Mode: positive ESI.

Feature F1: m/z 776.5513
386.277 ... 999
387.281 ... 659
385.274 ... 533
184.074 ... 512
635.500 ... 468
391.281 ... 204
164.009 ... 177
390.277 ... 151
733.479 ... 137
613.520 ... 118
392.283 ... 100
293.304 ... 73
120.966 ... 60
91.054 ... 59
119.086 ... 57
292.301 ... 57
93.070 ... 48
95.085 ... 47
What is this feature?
By mass alone: 119.086 C9H11+, 91.054 C7H7+. No formula scored well. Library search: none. Elutes at 55.5 min.

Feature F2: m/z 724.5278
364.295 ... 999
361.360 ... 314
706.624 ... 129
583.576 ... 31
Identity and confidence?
The ion is C41H75NO7P+. A better scan would help confirm this. Elutes at 55.5 min.

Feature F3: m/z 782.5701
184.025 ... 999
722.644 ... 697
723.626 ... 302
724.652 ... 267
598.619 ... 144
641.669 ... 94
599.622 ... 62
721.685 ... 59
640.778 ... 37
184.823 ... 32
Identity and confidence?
The ion is C44H81NO8P+. Some main peaks are unassigned, so the spectrum may be mixed. Elutes at 55.6 min.

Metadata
Species: Homo sapiens
Mass spectrometer: LTQ Orbitrap Velos
Preparation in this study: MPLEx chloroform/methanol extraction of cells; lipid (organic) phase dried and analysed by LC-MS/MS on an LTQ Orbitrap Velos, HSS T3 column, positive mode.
Sample metadata: material: primary lung fibroblasts; method: lipidomics LC-MS/MS, positive mode, HSS T3, LTQ Orbitrap Velos; time: 36 h; treatment: mock infection (no virus)
Title: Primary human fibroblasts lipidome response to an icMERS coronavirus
